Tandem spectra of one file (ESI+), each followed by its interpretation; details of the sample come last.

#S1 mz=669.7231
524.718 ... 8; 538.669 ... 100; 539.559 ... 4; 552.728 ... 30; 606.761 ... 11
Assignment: Reads as inorganic or metal-containing ion. A better scan would help confirm this. RT = 4046 s

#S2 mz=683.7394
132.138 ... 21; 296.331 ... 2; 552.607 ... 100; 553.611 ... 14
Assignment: Reads as inorganic or metal-containing ion. RT = 4054 s

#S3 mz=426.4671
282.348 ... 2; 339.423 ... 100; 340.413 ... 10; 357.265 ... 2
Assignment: Ion formula C28H60NO+; adduct and structure open. A better scan would help confirm this. Much of the strong signal is not assigned to this ion. RT = 4054 s

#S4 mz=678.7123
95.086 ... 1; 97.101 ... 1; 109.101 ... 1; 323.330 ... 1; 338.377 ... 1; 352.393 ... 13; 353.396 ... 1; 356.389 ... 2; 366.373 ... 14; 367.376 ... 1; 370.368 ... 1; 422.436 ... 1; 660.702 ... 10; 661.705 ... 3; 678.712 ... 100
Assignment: Reads as inorganic or metal-containing ion. A better scan would help confirm this. RT = 4055 s

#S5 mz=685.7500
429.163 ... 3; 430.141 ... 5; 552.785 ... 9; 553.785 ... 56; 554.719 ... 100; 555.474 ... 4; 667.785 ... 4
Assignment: Reads as inorganic or metal-containing ion. RT = 4064 s

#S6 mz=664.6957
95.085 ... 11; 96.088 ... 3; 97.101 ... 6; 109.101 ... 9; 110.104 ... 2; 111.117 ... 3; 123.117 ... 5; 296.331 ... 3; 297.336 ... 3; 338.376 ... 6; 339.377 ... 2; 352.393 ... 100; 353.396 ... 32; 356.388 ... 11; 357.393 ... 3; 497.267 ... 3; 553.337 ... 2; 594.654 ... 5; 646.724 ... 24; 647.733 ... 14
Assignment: Tentative composition C44H90NO2+. RT = 4065 s.
Peak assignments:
594.654: C40H84NO+ (C4H6O lost)
356.388: C23H50NO+
352.393: C24H50N+
338.376: C23H48N+
123.117: C9H15+
109.101: C8H13+
97.101: C7H13+
95.085: C7H11+

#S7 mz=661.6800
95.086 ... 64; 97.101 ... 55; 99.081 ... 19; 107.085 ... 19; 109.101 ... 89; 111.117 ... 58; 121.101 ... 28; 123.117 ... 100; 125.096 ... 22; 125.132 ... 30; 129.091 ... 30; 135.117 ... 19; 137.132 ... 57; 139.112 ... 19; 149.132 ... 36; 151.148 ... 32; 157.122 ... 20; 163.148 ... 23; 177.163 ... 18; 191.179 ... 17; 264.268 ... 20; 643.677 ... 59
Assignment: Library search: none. Ranked ion formulas (unconfirmed): C45H89O2+ (96% of fragment height). Fragments with one fitting formula: 163.148 C12H19+, 151.148 C11H19+, 135.117 C10H15+, 125.132 C9H17+, 123.117 C9H15+, 111.117 C8H15+, 109.101 C8H13+, 97.101 C7H13+, 95.086 C7H11+. RT = 4073 s

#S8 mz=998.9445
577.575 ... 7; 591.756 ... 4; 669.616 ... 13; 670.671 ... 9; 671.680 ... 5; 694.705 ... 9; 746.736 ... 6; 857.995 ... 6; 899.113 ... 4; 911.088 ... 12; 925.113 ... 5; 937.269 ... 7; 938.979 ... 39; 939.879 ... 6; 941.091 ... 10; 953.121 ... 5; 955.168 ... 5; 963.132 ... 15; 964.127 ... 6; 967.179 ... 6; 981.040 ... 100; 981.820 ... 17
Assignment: Tentative composition C65H124NO5+. A better scan would help confirm this. RT = 4078 s

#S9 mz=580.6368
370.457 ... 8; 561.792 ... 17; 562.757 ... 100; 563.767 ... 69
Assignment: Ion formula C39H82NO+; adduct and structure open. A better scan would help confirm this. RT = 4080 s

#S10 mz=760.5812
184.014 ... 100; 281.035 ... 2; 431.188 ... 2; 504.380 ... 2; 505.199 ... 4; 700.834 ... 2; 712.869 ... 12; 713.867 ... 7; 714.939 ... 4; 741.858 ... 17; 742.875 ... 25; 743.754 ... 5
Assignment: Tentative composition C42H83NO8P+. RT = 4082 s

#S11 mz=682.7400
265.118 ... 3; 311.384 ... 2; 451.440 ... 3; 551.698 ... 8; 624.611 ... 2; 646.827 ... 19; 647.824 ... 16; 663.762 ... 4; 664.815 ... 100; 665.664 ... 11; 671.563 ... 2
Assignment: Reads as inorganic or metal-containing ion. RT = 4084 s

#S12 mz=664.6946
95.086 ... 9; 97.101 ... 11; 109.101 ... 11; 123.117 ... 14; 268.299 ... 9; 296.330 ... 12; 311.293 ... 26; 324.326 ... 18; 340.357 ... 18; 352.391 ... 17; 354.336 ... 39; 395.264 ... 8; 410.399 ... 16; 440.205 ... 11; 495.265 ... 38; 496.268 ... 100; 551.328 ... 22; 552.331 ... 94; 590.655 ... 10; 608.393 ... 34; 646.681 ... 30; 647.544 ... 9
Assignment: Ion C44H90NO2+, likely [M+H]+ of C44H89NO2; structure open. RT = 4086 s

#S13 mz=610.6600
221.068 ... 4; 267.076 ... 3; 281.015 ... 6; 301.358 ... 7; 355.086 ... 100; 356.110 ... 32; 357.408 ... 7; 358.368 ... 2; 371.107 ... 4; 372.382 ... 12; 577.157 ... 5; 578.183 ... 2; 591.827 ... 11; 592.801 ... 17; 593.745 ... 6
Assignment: Reads as siloxane background ion. A better scan would help confirm this. RT = 4088 s

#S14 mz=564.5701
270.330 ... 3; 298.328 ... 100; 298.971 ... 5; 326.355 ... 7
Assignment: Tentative composition C37H74NO2+. Much of the strong signal is not assigned to this ion. RT = 4090 s

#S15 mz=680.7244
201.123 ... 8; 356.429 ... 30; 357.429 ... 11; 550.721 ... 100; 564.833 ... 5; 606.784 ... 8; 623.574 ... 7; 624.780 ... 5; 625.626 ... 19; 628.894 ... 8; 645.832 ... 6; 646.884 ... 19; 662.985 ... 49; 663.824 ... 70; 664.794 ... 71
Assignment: Reads as inorganic or metal-containing ion. A better scan would help confirm this. RT = 4091 s

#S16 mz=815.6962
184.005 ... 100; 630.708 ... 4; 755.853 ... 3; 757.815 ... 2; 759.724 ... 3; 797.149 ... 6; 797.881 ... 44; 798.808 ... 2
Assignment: Ion formula C47H96N2O6P+; adduct and structure open. A better scan would help confirm this. RT = 4093 s

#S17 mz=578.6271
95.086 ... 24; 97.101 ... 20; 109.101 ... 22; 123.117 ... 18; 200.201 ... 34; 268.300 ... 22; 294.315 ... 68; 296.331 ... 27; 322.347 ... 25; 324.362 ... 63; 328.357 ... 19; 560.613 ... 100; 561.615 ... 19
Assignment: Tentative composition C39H80NO+. A better scan would help confirm this. RT = 4094 s.
Peak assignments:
560.613: C39H78N+ (H2O lost)
328.357: C21H46NO+
324.362: C22H46N+
322.347: C22H44N+
296.331: C20H42N+
294.315: C20H40N+
268.300: C18H38N+
200.201: C12H26NO+
123.117: C9H15+
109.101: C8H13+
97.101: C7H13+
95.086: C7H11+

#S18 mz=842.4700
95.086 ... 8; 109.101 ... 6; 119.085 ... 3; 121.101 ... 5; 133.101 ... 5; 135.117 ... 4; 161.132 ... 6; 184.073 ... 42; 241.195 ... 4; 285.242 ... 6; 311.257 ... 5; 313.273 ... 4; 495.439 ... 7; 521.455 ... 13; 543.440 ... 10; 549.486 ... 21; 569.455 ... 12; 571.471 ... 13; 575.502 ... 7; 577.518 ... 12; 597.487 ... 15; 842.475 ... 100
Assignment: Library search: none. Formula: undetermined. Fragments with one fitting formula: 135.117 C10H15+, 133.101 C10H13+, 121.101 C9H13+, 119.085 C9H11+, 109.101 C8H13+, 95.086 C7H11+. RT = 4097 s

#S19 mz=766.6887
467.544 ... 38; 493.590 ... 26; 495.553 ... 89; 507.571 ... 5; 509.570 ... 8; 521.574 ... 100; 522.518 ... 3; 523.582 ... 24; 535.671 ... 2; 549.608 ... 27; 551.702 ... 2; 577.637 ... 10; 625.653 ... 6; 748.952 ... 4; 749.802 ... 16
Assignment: Ion formula C47H92NO6+; adduct and structure open. A better scan would help confirm this. RT = 4098 s

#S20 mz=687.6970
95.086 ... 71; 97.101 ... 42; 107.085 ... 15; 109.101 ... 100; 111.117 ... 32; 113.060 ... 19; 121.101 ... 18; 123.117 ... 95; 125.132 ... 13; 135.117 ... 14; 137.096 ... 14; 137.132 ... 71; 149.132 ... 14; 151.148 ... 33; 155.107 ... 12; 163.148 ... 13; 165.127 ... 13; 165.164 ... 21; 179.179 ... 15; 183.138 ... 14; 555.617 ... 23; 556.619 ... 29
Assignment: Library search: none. Ranked ion formulas (unconfirmed): C47H91O2+ (91% of fragment height). Fragments with one fitting formula: 165.164 C12H21+, 163.148 C12H19+, 151.148 C11H19+, 149.132 C11H17+, 137.132 C10H17+, 135.117 C10H15+, 125.132 C9H17+, 123.117 C9H15+, 121.101 C9H13+, 111.117 C8H15+, 109.101 C8H13+, 107.085 C8H11+, 97.101 C7H13+, 95.086 C7H11+. RT = 4099 s

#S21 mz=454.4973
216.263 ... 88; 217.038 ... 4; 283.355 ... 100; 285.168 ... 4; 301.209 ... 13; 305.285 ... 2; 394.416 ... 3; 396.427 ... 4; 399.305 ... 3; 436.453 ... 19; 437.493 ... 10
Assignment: Ion formula C30H64NO+; adduct and structure open. A better scan would help confirm this. Much of the strong signal is not assigned to this ion. RT = 4105 s

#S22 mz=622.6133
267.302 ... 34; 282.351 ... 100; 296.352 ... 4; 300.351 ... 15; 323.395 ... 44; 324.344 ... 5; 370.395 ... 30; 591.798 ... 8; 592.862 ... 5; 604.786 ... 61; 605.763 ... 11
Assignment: Tentative composition C40H80NO3+. A better scan would help confirm this. RT = 4110 s

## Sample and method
Sample origin: Homo sapiens
Mass spectrometer: LTQ Orbitrap Velos
Material: primary lung fibroblasts
Treatment: icMERS-CoV infection
Method: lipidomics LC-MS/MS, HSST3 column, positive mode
Time: 12 h
Study: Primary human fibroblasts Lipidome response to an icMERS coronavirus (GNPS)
